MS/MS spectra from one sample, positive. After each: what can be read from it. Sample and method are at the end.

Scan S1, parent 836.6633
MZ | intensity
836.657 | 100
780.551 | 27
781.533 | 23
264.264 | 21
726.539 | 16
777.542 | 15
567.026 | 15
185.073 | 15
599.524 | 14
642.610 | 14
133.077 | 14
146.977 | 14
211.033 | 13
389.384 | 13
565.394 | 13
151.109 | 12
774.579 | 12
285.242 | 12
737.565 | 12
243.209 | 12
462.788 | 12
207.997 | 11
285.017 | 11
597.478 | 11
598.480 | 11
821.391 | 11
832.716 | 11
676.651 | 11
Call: Ion formula probably C47H91NNaO9+. Another ion of the same compound would help confirm this. Observed at 642 s.

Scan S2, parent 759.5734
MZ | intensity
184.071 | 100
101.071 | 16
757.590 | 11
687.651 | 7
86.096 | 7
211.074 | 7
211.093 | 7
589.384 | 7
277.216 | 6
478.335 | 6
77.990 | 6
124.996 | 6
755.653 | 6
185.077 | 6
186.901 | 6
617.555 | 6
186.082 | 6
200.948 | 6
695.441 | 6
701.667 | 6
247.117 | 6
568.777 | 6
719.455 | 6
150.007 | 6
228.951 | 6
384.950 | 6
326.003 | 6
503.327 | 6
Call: Low-mass fragments fit 101.071 C4H9N2O+, 86.096 C5H12N+. Observed at 778 s.

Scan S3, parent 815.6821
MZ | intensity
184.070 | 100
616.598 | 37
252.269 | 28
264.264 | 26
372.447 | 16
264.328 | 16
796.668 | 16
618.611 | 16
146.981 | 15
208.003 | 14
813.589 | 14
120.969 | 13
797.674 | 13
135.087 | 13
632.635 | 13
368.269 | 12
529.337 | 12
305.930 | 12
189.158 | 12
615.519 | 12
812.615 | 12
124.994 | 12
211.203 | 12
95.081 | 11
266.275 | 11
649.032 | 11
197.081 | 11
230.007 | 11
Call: Neutral losses: H2O to 797.674. Observed at 677 s.

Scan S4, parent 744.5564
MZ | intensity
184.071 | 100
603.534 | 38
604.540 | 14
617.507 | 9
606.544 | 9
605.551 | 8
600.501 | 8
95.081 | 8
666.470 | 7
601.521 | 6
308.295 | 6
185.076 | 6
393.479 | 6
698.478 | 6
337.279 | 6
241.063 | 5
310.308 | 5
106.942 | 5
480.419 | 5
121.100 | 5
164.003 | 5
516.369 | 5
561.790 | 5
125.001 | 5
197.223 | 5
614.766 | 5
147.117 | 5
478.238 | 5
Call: Ion formula probably C41H79NO8P+. Observed at 609 s.
Assigned peaks: 121.100 C9H13+ | 147.117 C11H15+ | 308.295 C20H38NO+ | 310.308 C20H40NO+ | 480.419 C26H59NO4P+ | 601.521 C39H69O4+ | 603.534 C39H71O4+ | 605.551 C39H73O4+ | 606.544 C38H72NO4+

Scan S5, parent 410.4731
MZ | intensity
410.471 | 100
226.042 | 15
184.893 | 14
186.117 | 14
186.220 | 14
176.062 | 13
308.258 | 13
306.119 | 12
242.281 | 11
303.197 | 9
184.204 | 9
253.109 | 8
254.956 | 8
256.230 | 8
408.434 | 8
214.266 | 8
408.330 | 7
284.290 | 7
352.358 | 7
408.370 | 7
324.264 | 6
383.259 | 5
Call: Ion formula probably C28H60N+. A better scan would help confirm this. Observed at 678 s.

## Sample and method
Source given for the study: Homo sapiens
Mass spectrometer: maXis
Preparation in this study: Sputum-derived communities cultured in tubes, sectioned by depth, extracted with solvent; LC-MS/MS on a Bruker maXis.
Material: sputum culture section
Treatment: untreated
Dataset: 3D WinCF Tubes
